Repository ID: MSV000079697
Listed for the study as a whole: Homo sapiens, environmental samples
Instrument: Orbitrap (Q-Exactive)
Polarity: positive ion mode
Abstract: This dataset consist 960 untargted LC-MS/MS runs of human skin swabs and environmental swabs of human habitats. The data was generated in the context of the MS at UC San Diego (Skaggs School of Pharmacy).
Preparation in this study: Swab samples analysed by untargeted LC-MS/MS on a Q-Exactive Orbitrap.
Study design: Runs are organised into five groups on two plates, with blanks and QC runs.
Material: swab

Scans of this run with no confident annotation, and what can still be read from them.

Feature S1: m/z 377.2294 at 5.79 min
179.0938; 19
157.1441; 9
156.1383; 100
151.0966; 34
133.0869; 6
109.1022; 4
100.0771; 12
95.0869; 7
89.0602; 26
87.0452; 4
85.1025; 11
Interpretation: Tentative composition C20H34NaO5+. Another ion of the same compound would help confirm this. Some main peaks are unassigned, so the spectrum may be mixed.

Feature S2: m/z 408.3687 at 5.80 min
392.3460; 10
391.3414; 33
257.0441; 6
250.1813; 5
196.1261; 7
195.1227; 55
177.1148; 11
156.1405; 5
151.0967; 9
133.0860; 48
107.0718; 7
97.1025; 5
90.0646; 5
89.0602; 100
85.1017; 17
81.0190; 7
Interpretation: [M+NH4]+ of C22H46O5; a weak lead is 2-[2-[2-(2-tetradecoxyethoxy)ethoxy]ethoxy]ethanol, CCCCCCCCCCCCCCOCCOCCOCCOCCO or something close to it. Class: Organooxygen compounds.
Structure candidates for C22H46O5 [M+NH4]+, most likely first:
  2-[2-[2-(2-tetradecoxyethoxy)ethoxy]ethoxy]ethanol, CCCCCCCCCCCCCCOCCOCCOCCOCCO: 0.69
  something else: 0.31

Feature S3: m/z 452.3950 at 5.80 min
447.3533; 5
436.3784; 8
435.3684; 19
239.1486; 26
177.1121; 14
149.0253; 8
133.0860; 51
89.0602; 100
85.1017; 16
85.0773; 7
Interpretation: [M+NH4]+ of C24H50O6; probably CCCCCCCCCCCCCCOCCOCCOCCOCCOCCO or a near isomer. Class: Organooxygen compounds.
Structure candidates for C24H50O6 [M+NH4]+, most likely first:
  CCCCCCCCCCCCCCOCCOCCOCCOCCOCCO: 0.72
  something else: 0.28

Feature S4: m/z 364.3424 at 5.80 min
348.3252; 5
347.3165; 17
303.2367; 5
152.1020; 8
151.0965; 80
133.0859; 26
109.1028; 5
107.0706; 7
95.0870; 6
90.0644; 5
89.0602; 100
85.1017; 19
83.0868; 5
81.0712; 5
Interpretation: [M+NH4]+ of C20H42O4; a weak lead is 2-[2-(2-tetradecoxyethoxy)ethoxy]ethanol, CCCCCCCCCCCCCCOCCOCCOCCO or something close to it. Class: Organooxygen compounds.
Structure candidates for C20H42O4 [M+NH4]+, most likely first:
  2-[2-(2-tetradecoxyethoxy)ethoxy]ethanol, CCCCCCCCCCCCCCOCCOCCOCCO: 0.60
  something else: 0.40

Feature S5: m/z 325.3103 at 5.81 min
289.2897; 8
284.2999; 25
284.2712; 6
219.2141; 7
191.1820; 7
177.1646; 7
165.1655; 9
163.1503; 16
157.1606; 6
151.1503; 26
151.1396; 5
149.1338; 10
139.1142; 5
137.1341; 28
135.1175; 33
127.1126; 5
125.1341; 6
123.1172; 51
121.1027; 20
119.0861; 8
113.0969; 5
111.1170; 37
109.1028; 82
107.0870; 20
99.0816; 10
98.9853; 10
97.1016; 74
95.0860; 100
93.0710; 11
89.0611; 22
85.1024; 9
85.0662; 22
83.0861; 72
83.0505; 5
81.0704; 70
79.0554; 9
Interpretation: Likely formula C21H40O2 ([M+H]+, ion C21H41O2+).

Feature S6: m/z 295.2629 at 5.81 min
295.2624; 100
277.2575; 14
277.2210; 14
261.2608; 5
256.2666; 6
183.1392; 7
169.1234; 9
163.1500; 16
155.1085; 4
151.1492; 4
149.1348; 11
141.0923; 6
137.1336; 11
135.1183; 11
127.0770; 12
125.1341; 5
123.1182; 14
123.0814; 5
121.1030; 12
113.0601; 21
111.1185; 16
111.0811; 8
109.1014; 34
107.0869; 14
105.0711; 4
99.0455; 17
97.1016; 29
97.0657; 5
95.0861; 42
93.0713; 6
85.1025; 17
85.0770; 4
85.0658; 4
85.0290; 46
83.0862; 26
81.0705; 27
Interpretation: Candidate ion formulas, none certain: C19H35O2+ (score 0.72, explains 49%). Small ions: 137.1336 C10H17+, 113.0601 C6H9O2+, 109.1014 C8H13+, 97.1016 C7H13+, 95.0861 C7H11+, 85.0290 C4H5O2+, 83.0862 C6H11+, 81.0705 C6H9+.

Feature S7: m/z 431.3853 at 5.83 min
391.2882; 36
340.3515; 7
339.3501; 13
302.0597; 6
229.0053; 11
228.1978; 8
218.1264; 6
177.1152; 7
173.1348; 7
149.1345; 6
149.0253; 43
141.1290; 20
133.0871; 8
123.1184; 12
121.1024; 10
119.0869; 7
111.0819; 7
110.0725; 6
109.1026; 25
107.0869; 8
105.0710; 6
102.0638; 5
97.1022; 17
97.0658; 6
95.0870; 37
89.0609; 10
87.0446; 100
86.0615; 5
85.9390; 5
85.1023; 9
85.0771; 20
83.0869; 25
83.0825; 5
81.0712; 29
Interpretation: Small ions: 133.0871 C6H13O3+, 105.0710 C8H9+, 97.1022 C7H13+, 97.0658 C6H9O+, 87.0446 C4H7O2+.

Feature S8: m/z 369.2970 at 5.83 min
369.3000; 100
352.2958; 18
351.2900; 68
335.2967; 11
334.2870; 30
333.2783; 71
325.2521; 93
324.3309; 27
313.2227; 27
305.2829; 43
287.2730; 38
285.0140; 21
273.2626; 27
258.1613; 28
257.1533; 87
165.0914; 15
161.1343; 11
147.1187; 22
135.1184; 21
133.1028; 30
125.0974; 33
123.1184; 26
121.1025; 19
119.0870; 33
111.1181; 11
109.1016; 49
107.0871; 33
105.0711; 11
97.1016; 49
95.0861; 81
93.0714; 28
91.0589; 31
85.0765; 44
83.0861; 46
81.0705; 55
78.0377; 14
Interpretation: Ion formula C20H42NaO4+; adduct and structure open. Another ion of the same compound would help confirm this.

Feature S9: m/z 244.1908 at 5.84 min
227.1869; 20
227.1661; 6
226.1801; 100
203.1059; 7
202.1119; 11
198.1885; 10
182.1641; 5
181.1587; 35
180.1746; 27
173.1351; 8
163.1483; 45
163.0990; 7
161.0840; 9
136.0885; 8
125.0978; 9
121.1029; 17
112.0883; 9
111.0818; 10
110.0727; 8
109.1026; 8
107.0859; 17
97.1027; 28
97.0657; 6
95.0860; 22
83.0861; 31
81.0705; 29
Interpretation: Likely formula C13H25NO3 ([M+H]+, ion C13H26NO3+). Class: Fatty Acyls.
Structure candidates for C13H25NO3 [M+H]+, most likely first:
  13-amino-13-oxotridecanoic acid, NC(=O)CCCCCCCCCCCC(=O)O (in silico): 0.14
  something else: 0.86

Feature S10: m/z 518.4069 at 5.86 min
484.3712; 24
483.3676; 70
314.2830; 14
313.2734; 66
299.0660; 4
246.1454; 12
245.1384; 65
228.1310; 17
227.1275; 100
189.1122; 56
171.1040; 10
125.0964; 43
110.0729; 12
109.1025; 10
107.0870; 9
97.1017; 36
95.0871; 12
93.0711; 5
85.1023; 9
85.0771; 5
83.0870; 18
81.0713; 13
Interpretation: Ion formula C28H56NO7+; adduct and structure open.

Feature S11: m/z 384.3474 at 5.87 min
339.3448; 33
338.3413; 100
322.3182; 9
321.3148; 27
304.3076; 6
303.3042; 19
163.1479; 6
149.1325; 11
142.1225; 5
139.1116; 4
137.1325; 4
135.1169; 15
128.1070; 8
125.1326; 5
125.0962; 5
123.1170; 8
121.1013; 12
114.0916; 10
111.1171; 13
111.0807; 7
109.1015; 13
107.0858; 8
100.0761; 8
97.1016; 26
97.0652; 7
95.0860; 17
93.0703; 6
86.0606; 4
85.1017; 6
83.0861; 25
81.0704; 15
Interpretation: Ion formula C23H46NO3+; adduct and structure open.

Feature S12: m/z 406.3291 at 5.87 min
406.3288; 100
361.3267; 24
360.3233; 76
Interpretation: Ion formula C23H45NNaO3+; adduct and structure open. Another ion of the same compound would help confirm this.

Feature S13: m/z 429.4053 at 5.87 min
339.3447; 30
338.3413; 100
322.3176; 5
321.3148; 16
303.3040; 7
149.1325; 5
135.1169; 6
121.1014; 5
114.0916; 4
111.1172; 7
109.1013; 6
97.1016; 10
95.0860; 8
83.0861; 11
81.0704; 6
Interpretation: Small ions: 135.1169 C10H15+, 111.1172 C8H15+, 109.1013 C8H13+, 97.1016 C7H13+, 95.0860 C7H11+, 83.0861 C6H11+, 81.0704 C6H9+.

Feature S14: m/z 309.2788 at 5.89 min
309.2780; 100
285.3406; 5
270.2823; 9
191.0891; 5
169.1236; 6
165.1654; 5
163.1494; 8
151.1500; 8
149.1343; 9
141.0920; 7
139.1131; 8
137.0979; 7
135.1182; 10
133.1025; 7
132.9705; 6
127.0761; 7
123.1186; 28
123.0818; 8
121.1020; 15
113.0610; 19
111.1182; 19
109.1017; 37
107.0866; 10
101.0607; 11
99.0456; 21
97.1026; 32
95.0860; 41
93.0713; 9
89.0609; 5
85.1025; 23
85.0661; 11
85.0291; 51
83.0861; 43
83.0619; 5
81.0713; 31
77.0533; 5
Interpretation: Candidate ion formulas, none certain: C20H37O2+ (score 0.51, explains 44%). Top candidate: [M+H]+ of C20H36O2. Small ions: 163.1494 C12H19+, 121.1020 C9H13+, 109.1017 C8H13+, 107.0866 C8H11+, 101.0607 C5H9O2+, 95.0860 C7H11+, 85.0291 C4H5O2+, 83.0861 C6H11+.

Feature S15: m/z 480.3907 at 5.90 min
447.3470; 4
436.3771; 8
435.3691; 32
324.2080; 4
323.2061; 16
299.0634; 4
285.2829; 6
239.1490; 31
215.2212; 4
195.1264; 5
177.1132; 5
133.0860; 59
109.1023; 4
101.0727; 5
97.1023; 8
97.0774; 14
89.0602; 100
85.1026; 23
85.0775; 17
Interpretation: Tentative composition C25H54NO7+.

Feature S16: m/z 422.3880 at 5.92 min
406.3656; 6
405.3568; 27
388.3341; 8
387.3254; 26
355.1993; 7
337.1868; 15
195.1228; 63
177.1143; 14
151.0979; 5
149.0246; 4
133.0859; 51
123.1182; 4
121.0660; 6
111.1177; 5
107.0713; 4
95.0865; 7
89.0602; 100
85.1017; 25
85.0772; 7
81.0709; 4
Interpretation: Small ions: 121.0660 C8H9O+, 111.1177 C8H15+, 95.0865 C7H11+, 89.0602 C4H9O2+, 85.1017 C6H13+. Commonly read as 89.0602 (polyethylene glycol unit), though other structures fit.
